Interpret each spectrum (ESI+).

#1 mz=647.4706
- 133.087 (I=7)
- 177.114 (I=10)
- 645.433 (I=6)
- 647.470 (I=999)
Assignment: Ion formula probably C33H68NaO10+. This ion alone may not settle the call. It comes off at 9.8 min.
Peaks: 133.087 = C6H13O3+; 177.114 = C8H17O4+; 647.470 = precursor

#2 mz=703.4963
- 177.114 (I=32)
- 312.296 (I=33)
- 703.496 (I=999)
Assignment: Ion formula probably C36H72NaO11+. This ion alone may not settle the call. It comes off at 10.7 min.

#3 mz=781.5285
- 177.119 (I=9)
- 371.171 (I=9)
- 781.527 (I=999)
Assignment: Ion formula probably C38H78NaO14+. This ion alone may not settle the call. It comes off at 8.3 min.

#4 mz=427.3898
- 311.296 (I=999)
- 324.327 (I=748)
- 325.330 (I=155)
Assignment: [M+H]+ of C25H50N2O3; a weak lead is carboxymethyl-dimethyl-[3-(octadecanoylamino)propyl]azanium, CCCCCCCCCCCCCCCCCC(=O)NCCC[N+](C)(C)CC(=O)[O-] or something close to it. It comes off at 8.3 min.
Possible structures for C25H50N2O3 [M+H]+ (probability): carboxymethyl-dimethyl-[3-(octadecanoylamino)propyl]azanium, CCCCCCCCCCCCCCCCCC(=O)NCCC[N+](C)(C)CC(=O)[O-]: 0.53; not listed: 0.47
Peaks: 311.296 = C20H39O2+; 324.327 = C21H42NO+

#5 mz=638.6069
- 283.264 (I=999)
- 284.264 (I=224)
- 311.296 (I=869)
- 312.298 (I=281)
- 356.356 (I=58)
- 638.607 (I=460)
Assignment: Ion formula probably C40H80NO4+. It comes off at 13.2 min.
Peaks: 283.264 = C18H35O2+; 311.296 = C20H39O2+; 356.356 = C22H46NO2+; 638.607 = precursor

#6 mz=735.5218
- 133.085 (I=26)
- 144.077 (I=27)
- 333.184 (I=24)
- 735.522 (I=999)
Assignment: Ion C37H76NaO12+, likely [M+Na]+ of C37H76O12; structure open. This ion alone may not settle the call. It comes off at 9.7 min.
Peaks: 133.085 = C6H13O3+; 735.522 = precursor

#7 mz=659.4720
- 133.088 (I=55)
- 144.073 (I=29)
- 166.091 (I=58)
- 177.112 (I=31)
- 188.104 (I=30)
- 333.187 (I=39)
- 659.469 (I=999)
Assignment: The ion is C34H68NaO10+. This ion alone may not settle the call. It comes off at 10.7 min.

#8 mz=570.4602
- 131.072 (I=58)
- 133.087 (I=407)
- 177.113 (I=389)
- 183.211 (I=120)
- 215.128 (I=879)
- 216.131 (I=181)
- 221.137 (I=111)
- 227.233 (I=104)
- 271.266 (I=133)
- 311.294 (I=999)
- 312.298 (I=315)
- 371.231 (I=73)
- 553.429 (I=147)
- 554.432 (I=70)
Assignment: Ion C29H64NO9+, likely [M+NH4]+ of C29H60O9; structure open. A better scan would help confirm this. It comes off at 8.9 min.
Possible structures for C29H60O9 [M+NH4]+ (probability): CCCCCCCCCCCCCOCCOCCOCCOCCOCCOCCOCCOCCO: 0.25; CC(C)CCCCCCCCCCOCCOCCOCCOCCOCCOCCOCCOCCO: 0.09; not listed: 0.66
Peaks: 131.072 = C6H11O3+; 133.087 = C6H13O3+; 177.113 = C8H17O4+; 183.211 = C13H27+; 215.128 = C11H19O4+; 221.137 = C10H21O5+; 311.294 = C20H39O2+; 371.231 = C16H35O9+; 553.429 = C29H61O9+

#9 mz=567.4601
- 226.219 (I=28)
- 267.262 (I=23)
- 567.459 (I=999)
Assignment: Ion formula probably C32H64NaO6+. This ion alone may not settle the call. It comes off at 12.7 min.

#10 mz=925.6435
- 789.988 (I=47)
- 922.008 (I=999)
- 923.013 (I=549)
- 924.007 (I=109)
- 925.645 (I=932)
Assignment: Ion formula probably C46H94NaO16+. This ion alone may not settle the call. Some main peaks are unassigned, so the spectrum may be mixed. It comes off at 10.1 min.

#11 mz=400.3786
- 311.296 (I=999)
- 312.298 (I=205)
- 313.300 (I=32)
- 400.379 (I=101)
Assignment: [M]+ of C24H50NO3; a weak lead is 2-hydroxyethyl-dimethyl-(2-octadecanoyloxyethyl)azanium, CCCCCCCCCCCCCCCCCC(=O)OCC[N+](C)(C)CCO or something close to it. It comes off at 8.5 min.
Possible structures for C24H50NO3 [M]+ (probability): 2-hydroxyethyl-dimethyl-(2-octadecanoyloxyethyl)azanium, CCCCCCCCCCCCCCCCCC(=O)OCC[N+](C)(C)CCO: 0.59; not listed: 0.41
Peaks: 311.296 = C20H39O2+; 400.379 = precursor

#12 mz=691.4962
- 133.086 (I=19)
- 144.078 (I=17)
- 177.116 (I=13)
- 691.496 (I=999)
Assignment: Ion C35H72NaO11+, likely [M+Na]+ of C35H72O11; structure open. This ion alone may not settle the call. It comes off at 9.7 min.
Peaks: 133.086 = C6H13O3+; 691.496 = precursor

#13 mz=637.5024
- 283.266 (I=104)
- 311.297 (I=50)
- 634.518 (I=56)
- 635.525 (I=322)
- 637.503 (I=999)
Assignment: Reads as inorganic or metal-containing ion. It comes off at 12.7 min.

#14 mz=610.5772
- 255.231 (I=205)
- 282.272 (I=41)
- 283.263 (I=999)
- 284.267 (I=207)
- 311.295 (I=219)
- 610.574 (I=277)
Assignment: Ion formula probably C38H76NO4+. It comes off at 11.9 min.
Possible structures for C38H76NO4 [M]+ (probability): bis(2-hexadecanoyloxyethyl)-dimethylazanium, CCCCCCCCCCCCCCCC(=O)OCC[N+](C)(C)CCOC(=O)CCCCCCCCCCCCCCC: 0.36; not listed: 0.64
Peaks: 255.231 = C16H31O2+; 283.263 = C18H35O2+; 311.295 = C20H39O2+; 610.574 = precursor

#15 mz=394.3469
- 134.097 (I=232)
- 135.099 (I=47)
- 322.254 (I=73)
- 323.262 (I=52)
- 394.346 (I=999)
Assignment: [M+H]+ of C28H43N, probably DODPA, CC(C)(C)CC(C)(C)c1ccc(Nc2ccc(C(C)(C)CC(C)(C)C)cc2)cc1. Class: Benzene and substituted derivatives. It comes off at 11.9 min.
Possible structures for C28H43N [M+H]+ (probability): DODPA, CC(C)(C)CC(C)(C)c1ccc(Nc2ccc(C(C)(C)CC(C)(C)C)cc2)cc1: 0.71; CCCCCC(C)(C)c1ccc(Nc2ccc(C(C)(C)CCCCC)cc2)cc1: 0.12; CCC(C)(C)C(C)(C)c1ccc(Nc2ccc(C(C)(C)C(C)(C)CC)cc2)cc1: 0.04; not listed: 0.13
Peaks: 134.097 = C9H12N+; 322.254 = C23H32N+ (piece *C(C)(C)c1ccc(Nc2ccc(C(C)(C)CC(C)(C)C)cc2)cc1); 394.346 = precursor

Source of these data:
Species named by the depositors: Homo sapiens
Instrument: maXis
Preparation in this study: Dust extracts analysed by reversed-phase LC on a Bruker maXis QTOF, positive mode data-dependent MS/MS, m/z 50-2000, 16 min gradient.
Health: no asthma
Material: child mattress dust
Dataset: Mattress Dust
Keywords: asthma
